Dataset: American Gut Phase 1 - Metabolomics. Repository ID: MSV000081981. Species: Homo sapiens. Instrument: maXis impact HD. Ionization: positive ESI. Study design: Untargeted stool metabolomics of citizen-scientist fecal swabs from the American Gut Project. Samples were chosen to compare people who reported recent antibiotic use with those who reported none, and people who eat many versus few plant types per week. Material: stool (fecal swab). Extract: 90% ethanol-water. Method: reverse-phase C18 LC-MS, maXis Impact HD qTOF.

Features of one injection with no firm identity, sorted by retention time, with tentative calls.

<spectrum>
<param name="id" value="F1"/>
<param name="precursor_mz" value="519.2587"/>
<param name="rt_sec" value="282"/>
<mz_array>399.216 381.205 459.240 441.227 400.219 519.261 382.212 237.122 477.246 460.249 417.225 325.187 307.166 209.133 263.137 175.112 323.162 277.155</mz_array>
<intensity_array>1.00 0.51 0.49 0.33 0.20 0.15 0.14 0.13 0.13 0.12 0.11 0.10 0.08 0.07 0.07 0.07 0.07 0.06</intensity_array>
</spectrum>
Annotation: Ion formula probably C28H39O9+. Estimated probability 0.86.
Peak formulas, by exact mass: m/z 175.112 C12H15O+; m/z 209.133 C16H17+; m/z 323.162 C21H23O3+; m/z 325.187 C14H29O8+; m/z 381.205 C24H29O4+; m/z 382.212 C24H30O4+•; m/z 399.216 C24H31O5+; m/z 417.225 C24H33O6+; m/z 441.227 C26H33O6+ loss of C2H6O3; m/z 477.246 C26H37O8+ loss of C2H2O; m/z 519.261 precursor

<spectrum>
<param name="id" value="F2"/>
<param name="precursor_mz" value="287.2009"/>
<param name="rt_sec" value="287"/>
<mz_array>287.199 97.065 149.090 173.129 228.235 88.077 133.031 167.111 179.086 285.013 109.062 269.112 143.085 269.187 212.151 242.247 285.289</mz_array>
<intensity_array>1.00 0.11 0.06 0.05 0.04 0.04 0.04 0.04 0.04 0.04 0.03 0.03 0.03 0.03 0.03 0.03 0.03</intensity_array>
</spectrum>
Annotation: [M+H]+ of C19H26O2; a weak lead is 4-Androstene-3,17-dione, CC12CCC3C(CCC4=CC(=O)CCC43C)C1CCC2=O or something close to it.

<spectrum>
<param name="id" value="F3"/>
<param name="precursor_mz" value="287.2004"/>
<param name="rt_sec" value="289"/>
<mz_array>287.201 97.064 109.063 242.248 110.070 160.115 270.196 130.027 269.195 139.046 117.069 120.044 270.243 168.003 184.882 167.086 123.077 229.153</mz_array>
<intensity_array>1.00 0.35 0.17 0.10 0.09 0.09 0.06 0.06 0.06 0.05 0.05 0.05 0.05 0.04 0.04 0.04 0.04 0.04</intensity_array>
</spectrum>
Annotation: Composition C19H27O2+; not identified further.

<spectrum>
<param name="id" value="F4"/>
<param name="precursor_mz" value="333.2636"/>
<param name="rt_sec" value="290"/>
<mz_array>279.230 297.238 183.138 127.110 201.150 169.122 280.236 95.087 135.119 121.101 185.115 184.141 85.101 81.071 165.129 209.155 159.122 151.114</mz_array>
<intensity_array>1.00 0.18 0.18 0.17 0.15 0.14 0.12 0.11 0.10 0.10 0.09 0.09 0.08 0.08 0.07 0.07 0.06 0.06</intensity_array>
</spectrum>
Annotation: C18H37O5+; most likely C18H36O5 as [M+H]+. No structure assigned. Class: Fatty Acyls. Estimated probability 0.84.
Structure candidates for C18H36O5 [M+H]+, most likely first: 0.04 Isophloionolic acid, O=C(O)CCCCCCCC(O)C(O)CCCCCCCCO; 0.04 9,10,13-trihydroxystearic acid, CCCCCC(O)CCC(O)C(O)CCCCCCCC(=O)O; 0.03 9,10,12-trihydroxyoctadecanoic acid, CCCCCCC(O)CC(O)C(O)CCCCCCCC(=O)O; 0.89 other
Peak formulas, by exact mass: m/z 85.101 C6H13+; m/z 121.101 C9H13+; m/z 169.122 C10H17O2+; m/z 183.138 C11H19O2+; m/z 279.230 C18H31O2+ loss of 3 H2O

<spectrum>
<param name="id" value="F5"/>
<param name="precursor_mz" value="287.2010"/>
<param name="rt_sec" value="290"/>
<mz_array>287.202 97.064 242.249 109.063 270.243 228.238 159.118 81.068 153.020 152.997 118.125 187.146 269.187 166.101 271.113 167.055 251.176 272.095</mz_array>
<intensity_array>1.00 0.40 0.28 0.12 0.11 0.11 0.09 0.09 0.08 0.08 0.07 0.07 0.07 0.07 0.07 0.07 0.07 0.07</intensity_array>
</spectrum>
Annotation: [M+H]+ of C19H26O2; a weak lead is 4-Androstene-3,17-dione, CC12CCC3C(CCC4=CC(=O)CCC43C)C1CCC2=O or something close to it.

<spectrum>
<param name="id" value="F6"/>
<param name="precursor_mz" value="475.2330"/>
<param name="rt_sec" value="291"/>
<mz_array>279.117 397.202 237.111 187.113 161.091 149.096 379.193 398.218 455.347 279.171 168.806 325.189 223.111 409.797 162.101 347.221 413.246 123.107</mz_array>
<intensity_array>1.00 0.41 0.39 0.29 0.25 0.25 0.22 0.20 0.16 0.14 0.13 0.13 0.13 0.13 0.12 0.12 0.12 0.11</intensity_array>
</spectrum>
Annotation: Small ions: 161.091 C6H13N2O3+, 149.096 C10H13O+.

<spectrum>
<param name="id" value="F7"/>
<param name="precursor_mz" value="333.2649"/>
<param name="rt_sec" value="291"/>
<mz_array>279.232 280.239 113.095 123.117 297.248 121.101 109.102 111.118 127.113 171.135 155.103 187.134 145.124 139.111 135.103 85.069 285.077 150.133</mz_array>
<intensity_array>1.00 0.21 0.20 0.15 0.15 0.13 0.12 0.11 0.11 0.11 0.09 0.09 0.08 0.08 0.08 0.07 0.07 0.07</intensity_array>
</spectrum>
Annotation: C18H37O5+; most likely C18H36O5 as [M+H]+. No structure assigned. A better scan would help confirm this. Estimated probability 0.78.
Structure candidates for C18H36O5 [M+H]+, most likely first: 0.06 Isophloionolic acid, O=C(O)CCCCCCCC(O)C(O)CCCCCCCCO; 0.04 9,10,12-trihydroxyoctadecanoic acid, CCCCCCC(O)CC(O)C(O)CCCCCCCC(=O)O; 0.03 9,10,13-trihydroxystearic acid, CCCCCC(O)CCC(O)C(O)CCCCCCCC(=O)O; 0.87 other
Peak formulas, by exact mass: m/z 113.095 C7H13O+; m/z 121.101 C9H13+; m/z 123.117 C9H15+; m/z 139.111 C9H15O+; m/z 279.232 C18H31O2+ loss of 3 H2O

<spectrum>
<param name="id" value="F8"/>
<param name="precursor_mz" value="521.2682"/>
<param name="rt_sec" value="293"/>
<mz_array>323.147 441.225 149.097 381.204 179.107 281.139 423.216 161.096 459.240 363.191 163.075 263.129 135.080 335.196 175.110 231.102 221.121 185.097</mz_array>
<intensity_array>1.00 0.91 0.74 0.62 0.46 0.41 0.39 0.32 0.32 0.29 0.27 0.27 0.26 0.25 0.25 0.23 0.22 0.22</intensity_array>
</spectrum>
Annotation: Small ions: 149.097 C10H13O+.

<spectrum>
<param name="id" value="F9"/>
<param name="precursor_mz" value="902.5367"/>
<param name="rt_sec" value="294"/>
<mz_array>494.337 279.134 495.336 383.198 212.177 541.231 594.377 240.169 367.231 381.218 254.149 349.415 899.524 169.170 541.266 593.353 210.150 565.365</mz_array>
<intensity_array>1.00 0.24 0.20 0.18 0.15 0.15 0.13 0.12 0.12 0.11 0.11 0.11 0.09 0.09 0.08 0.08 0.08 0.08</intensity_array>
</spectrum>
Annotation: Small ions: 169.170 C10H21N2+.

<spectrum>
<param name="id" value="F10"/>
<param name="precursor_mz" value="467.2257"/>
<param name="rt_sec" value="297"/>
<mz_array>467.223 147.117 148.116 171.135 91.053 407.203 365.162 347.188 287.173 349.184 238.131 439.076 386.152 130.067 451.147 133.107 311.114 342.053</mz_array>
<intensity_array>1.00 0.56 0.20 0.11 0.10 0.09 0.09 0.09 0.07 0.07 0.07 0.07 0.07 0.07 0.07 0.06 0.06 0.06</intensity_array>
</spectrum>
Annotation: Ion formula probably C22H36NaO9+. A better scan would help confirm this.

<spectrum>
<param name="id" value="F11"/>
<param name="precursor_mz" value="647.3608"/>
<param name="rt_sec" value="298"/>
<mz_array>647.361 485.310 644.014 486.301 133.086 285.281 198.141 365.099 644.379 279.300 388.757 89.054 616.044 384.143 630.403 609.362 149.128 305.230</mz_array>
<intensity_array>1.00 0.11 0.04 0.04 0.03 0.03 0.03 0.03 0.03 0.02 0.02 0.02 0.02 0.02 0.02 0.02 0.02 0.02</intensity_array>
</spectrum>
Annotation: Ion formula probably C30H56NaO13+. Another ion of the same compound would help confirm this.

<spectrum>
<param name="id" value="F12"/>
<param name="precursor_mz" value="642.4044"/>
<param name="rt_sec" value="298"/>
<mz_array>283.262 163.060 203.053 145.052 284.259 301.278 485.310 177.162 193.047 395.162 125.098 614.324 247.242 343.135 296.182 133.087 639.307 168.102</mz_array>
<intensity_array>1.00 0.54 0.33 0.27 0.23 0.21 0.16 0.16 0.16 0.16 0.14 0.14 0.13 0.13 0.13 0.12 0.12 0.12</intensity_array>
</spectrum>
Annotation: Ion formula probably C30H60NO13+. A better scan would help confirm this. Estimated probability 0.74.
Peak formulas, by exact mass: m/z 163.060 C6H11O5+; m/z 168.102 C9H14NO2+; m/z 247.242 C18H31+; m/z 283.262 C18H35O2+; m/z 284.259 C17H34NO2+

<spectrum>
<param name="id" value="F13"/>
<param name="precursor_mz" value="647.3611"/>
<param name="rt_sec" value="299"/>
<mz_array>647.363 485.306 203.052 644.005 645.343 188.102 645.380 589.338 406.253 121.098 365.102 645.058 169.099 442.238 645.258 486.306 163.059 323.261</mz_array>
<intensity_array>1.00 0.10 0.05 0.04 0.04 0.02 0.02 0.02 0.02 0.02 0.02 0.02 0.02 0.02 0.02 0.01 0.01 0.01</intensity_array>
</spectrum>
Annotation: Ion formula probably C30H56NaO13+. Another ion of the same compound would help confirm this.

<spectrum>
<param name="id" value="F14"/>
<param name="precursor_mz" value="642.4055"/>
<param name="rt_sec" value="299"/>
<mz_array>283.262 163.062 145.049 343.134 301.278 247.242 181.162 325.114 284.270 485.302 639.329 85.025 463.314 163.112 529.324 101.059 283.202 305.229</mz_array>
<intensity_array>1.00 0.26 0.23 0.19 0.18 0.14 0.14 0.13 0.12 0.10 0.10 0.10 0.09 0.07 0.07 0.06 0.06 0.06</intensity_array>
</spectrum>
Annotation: Ion formula probably C30H60NO13+. Estimated probability 0.75.
Peak formulas, by exact mass: m/z 101.059 C5H9O2+; m/z 145.049 C6H9O4+; m/z 163.062 C9H9NO2+•; m/z 163.112 C11H15O+; m/z 247.242 C18H31+; m/z 283.262 C18H35O2+; m/z 325.114 C12H21O10+

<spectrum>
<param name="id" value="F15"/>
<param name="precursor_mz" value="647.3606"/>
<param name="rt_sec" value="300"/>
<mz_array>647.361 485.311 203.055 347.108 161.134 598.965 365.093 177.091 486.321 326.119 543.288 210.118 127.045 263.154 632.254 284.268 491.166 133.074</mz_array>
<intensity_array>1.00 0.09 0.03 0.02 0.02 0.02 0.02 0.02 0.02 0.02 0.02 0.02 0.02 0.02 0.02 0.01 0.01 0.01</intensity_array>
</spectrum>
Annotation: Ion formula probably C30H56NaO13+. Another ion of the same compound would help confirm this.

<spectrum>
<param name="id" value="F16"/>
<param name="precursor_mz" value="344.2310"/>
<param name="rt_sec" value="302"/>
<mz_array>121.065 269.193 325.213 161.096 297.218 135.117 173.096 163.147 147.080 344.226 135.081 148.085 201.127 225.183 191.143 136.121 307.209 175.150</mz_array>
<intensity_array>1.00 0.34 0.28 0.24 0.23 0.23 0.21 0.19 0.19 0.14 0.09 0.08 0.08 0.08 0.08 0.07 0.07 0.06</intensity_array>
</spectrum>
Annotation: Small ions: 135.117 C10H15+, 135.081 C9H11O+.

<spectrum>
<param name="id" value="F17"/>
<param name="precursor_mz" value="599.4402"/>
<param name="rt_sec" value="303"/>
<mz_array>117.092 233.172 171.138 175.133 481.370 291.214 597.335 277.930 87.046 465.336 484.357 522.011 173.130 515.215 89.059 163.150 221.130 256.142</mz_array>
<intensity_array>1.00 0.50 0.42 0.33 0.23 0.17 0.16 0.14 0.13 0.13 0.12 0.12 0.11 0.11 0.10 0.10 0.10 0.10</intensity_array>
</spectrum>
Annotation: Composition C30H63O11+; not identified further. A better scan would help confirm this.

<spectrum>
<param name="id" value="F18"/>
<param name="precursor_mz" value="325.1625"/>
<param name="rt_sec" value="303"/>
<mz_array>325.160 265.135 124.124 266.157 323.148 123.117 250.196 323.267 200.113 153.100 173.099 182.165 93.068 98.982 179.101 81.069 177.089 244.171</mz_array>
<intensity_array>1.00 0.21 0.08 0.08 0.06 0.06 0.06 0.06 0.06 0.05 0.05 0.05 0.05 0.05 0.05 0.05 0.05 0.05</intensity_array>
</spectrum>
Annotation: Ion formula probably C15H26NaO6+. A better scan would help confirm this.

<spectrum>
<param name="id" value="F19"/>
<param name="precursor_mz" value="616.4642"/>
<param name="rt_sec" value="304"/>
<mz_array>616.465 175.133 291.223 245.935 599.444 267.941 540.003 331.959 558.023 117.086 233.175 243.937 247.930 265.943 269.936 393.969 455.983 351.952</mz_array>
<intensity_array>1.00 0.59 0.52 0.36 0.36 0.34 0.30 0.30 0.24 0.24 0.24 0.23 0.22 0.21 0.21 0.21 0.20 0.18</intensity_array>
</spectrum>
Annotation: Ion formula probably C30H66NO11+. A better scan would help confirm this. Much of the strong signal is not assigned to this ion.

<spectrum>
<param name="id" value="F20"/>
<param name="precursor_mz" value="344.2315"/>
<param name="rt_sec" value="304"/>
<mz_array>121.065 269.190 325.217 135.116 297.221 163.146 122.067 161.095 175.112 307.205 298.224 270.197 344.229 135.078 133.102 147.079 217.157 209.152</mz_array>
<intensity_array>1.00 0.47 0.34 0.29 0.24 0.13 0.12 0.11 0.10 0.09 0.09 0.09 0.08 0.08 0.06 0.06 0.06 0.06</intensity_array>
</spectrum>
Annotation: Small ions: 135.116 C10H15+, 121.065 C8H9O+.

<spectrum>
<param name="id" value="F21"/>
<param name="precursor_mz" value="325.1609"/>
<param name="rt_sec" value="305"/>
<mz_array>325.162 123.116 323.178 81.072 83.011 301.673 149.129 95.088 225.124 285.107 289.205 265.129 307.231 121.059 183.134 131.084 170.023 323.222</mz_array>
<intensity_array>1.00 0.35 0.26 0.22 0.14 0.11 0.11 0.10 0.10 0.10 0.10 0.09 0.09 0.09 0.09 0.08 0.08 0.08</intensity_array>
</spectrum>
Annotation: Ion formula probably C15H26NaO6+. A better scan would help confirm this.

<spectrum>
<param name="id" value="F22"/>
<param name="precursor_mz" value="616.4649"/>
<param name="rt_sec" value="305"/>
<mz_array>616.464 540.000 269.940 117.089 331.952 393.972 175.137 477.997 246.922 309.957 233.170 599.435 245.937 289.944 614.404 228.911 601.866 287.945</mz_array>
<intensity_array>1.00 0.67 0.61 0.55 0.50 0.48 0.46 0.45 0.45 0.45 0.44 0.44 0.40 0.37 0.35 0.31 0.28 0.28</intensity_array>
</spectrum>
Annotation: Ion formula probably C30H66NO11+. A better scan would help confirm this. Much of the strong signal is not assigned to this ion.

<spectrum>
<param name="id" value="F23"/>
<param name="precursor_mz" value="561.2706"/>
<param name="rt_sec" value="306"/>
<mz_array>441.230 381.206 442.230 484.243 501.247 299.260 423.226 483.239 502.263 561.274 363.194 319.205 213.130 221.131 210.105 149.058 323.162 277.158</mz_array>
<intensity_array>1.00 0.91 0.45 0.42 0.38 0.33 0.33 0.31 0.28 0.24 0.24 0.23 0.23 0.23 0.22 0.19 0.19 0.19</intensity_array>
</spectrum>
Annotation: Ion formula probably C31H37N4O6+. Estimated probability 0.60.
Structure candidates for C31H36N4O6 [M+H]+, most likely first: 0.20 CC(=O)OC1CCC(C(=O)Nc2ccc(-c3nc4ccc(NC(=O)C5CCC(OC(C)=O)CC5)cc4[nH]3)cc2)CC1; 0.80 other
Peak formulas, by exact mass: m/z 149.058 C7H7N3O+•; m/z 221.131 C17H17+; m/z 277.158 C20H21O+; m/z 319.205 C23H27O+; m/z 363.194 C24H27O3+; m/z 381.206 C25H25N4+; m/z 441.230 C27H29N4O2+; m/z 483.239 C29H31N4O3+ loss of C2H6O3; m/z 484.243 C26H34N3O6+ loss of C5H3N; m/z 501.247 C29H33N4O4+ loss of C2H4O2; m/z 561.274 precursor

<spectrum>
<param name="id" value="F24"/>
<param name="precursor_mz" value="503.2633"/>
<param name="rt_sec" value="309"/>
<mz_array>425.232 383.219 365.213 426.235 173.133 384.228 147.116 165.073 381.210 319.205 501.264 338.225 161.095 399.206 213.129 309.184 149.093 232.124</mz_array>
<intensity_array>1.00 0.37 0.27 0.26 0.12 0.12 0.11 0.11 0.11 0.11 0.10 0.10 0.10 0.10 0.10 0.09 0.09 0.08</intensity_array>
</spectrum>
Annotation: Ion formula probably C28H39O8+. Estimated probability 0.88.
Peak formulas, by exact mass: m/z 147.116 C11H15+; m/z 309.184 C21H25O2+; m/z 319.205 C23H27O+; m/z 338.225 C23H30O2+•; m/z 383.219 C24H31O4+; m/z 384.228 C24H32O4+•; m/z 425.232 C26H33O5+ loss of C2H6O3

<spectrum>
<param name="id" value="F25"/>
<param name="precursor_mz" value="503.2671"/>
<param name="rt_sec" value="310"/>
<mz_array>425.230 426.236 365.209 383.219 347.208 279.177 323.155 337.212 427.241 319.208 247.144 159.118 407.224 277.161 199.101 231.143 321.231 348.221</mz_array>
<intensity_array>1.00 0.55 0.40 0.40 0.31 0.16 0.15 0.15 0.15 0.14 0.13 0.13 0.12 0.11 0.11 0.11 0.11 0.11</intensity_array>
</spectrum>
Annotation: Ion formula probably C28H39O8+. A better scan would help confirm this.
